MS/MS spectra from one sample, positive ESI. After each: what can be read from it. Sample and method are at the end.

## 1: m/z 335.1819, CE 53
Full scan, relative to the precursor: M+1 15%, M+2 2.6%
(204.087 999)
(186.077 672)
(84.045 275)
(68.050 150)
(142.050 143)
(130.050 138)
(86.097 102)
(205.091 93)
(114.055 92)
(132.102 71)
Formula candidates: C14H27N2O7+ (89% of fragment height). The first would be C14H26N2O7 as [M+H]+. Under C14H27N2O7+: peaks explained: 204.087 C8H14NO5+, 186.077 C8H12NO4+, 142.050 C6H8NO3+, 132.102 C6H14NO2+, 130.050 C5H8NO3+, 114.055 C5H8NO2+, 86.097 C5H12N+, 84.045 C4H6NO+, 68.050 C4H6N+. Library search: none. Observed at 628 s.

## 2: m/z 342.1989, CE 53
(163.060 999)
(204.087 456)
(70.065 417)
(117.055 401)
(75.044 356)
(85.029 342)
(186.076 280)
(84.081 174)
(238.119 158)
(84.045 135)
Low-mass fragments fit 163.060 C6H11O5+, 117.055 C5H9O3+, 85.029 C4H5O2+, 84.081 C5H10N+, 84.045 C4H6NO+, 75.044 C3H7O2+, 70.065 C4H8N+. Commonly read as 163.060 (hexose oxonium), 84.081 (lysine or pipecolate immonium), 70.065 (proline immonium), though other structures fit. No formula scored well. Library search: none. The spectrum may be mixed. Observed at 628 s.

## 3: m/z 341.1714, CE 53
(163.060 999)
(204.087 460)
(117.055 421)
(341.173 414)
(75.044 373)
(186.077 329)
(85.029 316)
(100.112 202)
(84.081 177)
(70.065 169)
Tentative composition C16H25N2O6+. Confidence 0.68. The spectrum may be mixed. Observed at 628 s.
Peak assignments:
  341.173 = precursor
  204.087 = C8H14NO5+ (loss of C8H11NO)
  186.077 = C8H12NO4+ (loss of C8H13NO2)
  163.060 = C6H11O5+ (loss of C10H14N2O)
  117.055 = C5H9O3+
  100.112 = C6H14N+
  85.029 = C4H5O2+
  84.081 = C5H10N+
  75.044 = C3H7O2+
  70.065 = C4H8N+

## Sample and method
Source given for the study: Mus musculus
MS platform: Thermo Q Exactive Orbitrap
Study design: Germ-free NOD mice were colonized with stool microbiota from human trial participants who did or did not respond to short-chain fatty acid biotherapy. Stool metabolomes of the pups were compared between mice receiving responder and non-responder microbiota.
This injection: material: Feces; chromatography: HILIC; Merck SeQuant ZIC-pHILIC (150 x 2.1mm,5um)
Project: Human to mouse microbiota transfer model demonstrates disease-modifying effects of the short-chain fatty acid biotherapy modified microbiota
